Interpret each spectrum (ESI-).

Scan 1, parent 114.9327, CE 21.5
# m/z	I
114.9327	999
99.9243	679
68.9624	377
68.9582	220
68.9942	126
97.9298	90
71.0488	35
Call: Reads as inorganic or metal-containing ion. It comes off at 2.7 min.

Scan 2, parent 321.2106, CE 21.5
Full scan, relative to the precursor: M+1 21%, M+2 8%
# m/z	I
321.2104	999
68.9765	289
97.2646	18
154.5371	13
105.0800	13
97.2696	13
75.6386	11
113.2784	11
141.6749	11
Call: Ion formula probably C16H33O4S-. This scan alone may not settle the call. It comes off at 2.7 min.

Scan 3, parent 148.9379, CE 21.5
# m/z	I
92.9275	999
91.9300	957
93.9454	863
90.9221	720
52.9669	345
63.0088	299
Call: Reads as inorganic or metal-containing ion. The spectrum may be mixed. It comes off at 2.7 min.

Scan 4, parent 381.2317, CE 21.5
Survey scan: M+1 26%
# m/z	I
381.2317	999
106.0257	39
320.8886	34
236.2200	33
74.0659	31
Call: Ion formula probably C18H37O6S-. Another ion of the same compound would help confirm this. It comes off at 2.9 min.

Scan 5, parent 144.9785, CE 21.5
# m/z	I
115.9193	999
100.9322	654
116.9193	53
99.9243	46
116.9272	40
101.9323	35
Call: Reads as inorganic or metal-containing ion. The spectrum may be mixed. It comes off at 2.9 min.

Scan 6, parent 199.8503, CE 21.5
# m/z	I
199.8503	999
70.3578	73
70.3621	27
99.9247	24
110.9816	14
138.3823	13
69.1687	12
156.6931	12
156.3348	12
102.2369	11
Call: Reads as inorganic or metal-containing ion. This scan alone may not settle the call. It comes off at 2.9 min.

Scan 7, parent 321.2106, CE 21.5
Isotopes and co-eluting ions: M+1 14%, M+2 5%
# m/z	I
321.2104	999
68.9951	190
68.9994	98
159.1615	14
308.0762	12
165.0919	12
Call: Ion formula probably C16H33O4S-. This scan alone may not settle the call. It comes off at 2.9 min.

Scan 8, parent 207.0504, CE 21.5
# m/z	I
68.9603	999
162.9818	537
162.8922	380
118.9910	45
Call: Reads as inorganic or metal-containing ion. This scan alone may not settle the call. The spectrum may be mixed. It comes off at 2.9 min.

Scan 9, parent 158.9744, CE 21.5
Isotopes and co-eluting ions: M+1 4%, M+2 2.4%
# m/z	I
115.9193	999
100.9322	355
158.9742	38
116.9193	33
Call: Reads as inorganic or metal-containing ion. It comes off at 2.8 min.

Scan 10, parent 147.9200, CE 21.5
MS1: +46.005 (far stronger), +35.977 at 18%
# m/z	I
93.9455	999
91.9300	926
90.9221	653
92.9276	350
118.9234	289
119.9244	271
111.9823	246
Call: Reads as inorganic or metal-containing ion. It comes off at 3.0 min.

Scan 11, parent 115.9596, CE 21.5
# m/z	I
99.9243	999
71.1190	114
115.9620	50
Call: Reads as inorganic or metal-containing ion. This scan alone may not settle the call. The spectrum may be mixed. It comes off at 2.9 min.

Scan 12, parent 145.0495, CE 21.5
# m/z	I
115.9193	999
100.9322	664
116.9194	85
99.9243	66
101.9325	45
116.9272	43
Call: Reads as inorganic or metal-containing ion. The spectrum may be mixed. It comes off at 3.0 min.

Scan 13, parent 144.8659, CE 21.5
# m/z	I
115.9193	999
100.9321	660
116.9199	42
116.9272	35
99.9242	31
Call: Reads as inorganic or metal-containing ion. The spectrum may be mixed. It comes off at 2.9 min.

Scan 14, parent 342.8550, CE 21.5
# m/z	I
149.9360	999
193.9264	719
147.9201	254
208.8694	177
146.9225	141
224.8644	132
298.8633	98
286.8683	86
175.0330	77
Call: Reads as inorganic or metal-containing ion. It comes off at 2.8 min.

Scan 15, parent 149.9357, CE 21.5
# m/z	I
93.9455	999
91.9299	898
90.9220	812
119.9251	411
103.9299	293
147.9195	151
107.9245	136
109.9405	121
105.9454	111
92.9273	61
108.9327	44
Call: Reads as inorganic or metal-containing ion. It comes off at 2.9 min.

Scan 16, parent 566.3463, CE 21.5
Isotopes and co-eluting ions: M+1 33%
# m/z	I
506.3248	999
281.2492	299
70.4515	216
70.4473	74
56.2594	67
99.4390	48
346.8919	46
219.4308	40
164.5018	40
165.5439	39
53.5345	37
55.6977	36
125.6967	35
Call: The ion is C27H53NO9P-. It comes off at 2.9 min.
Peak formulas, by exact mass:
- 281.2492 C18H33O2-
- 506.3248 C25H49NO7P-

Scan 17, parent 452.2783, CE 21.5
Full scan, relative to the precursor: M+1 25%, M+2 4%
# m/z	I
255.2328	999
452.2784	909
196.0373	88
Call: Likely the lipid LPE 16:0 (C21H44NO7P, [M-H]-). It comes off at 2.8 min.
Peak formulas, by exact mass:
- 196.0373 C5H11NO5P-
- 255.2328 C16H31O2-
- 452.2784 precursor

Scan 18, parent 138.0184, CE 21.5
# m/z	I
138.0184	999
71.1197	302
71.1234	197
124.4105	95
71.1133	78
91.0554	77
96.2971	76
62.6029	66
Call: Reads as inorganic or metal-containing ion. This scan alone may not settle the call. It comes off at 2.9 min.

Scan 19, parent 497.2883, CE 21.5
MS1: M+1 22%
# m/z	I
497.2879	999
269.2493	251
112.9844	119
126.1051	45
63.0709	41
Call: Likely formula C23H47O9P ([M-H]-, ion C23H46O9P-). This scan alone may not settle the call. It comes off at 3.0 min.
Peak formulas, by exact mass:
- 269.2493 C17H33O2-
- 497.2879 precursor

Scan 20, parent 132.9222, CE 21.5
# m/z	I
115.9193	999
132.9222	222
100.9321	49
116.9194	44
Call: Reads as inorganic or metal-containing ion. This scan alone may not settle the call. It comes off at 2.9 min.

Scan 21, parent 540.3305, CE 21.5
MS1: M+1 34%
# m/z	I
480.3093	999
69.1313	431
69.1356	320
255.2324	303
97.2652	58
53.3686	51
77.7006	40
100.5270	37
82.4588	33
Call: Likely the lipid LPC 16:0 (C24H50NO7P, [M+HCOO]-). It comes off at 2.9 min.
Peak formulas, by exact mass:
- 255.2324 C16H31O2-
- 480.3093 C23H47NO7P-

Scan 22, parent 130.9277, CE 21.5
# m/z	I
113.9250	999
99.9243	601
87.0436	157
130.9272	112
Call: Reads as inorganic or metal-containing ion. It comes off at 2.7 min.

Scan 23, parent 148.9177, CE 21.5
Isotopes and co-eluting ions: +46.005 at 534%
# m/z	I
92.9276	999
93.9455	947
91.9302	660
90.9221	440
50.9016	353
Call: Reads as inorganic or metal-containing ion. It comes off at 3.0 min.

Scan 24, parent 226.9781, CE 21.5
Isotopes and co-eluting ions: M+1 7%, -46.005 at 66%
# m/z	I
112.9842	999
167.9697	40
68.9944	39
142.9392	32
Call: Reads as inorganic or metal-containing ion. It comes off at 2.8 min.

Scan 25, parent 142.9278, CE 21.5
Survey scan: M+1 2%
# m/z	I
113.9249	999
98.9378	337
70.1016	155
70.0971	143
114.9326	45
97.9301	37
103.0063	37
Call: Reads as inorganic or metal-containing ion. It comes off at 2.9 min.

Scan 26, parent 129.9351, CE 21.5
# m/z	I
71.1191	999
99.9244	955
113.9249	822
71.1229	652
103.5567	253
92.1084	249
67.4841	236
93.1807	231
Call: Reads as inorganic or metal-containing ion. This scan alone may not settle the call. It comes off at 2.7 min.

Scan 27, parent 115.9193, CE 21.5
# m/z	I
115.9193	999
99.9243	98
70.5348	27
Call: Reads as inorganic or metal-containing ion. This scan alone may not settle the call. It comes off at 2.8 min.

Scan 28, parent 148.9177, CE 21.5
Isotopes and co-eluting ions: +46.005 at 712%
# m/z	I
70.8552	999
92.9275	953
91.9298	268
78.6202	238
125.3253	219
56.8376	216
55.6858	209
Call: Reads as inorganic or metal-containing ion. This scan alone may not settle the call. It comes off at 2.8 min.

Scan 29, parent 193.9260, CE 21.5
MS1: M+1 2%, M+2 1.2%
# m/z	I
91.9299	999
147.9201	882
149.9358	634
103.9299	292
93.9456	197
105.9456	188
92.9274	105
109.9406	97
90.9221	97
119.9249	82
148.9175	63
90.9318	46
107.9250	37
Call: Reads as inorganic or metal-containing ion. It comes off at 2.9 min.

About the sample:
Source: Solanum lycopersicum
Instrument: Thermo Q Exactive Plus Orbitrap
Run details: method: C30 reversed phase, negative mode; material: roots; treatment: control (no waterlogging); extract: isopropanol/chloroform/methanol lipid extraction; strain: Moneymaker; chromatography: Reversed phase; Thermo Accucore C30 (150 x 2.1mm,2.6um)
Study: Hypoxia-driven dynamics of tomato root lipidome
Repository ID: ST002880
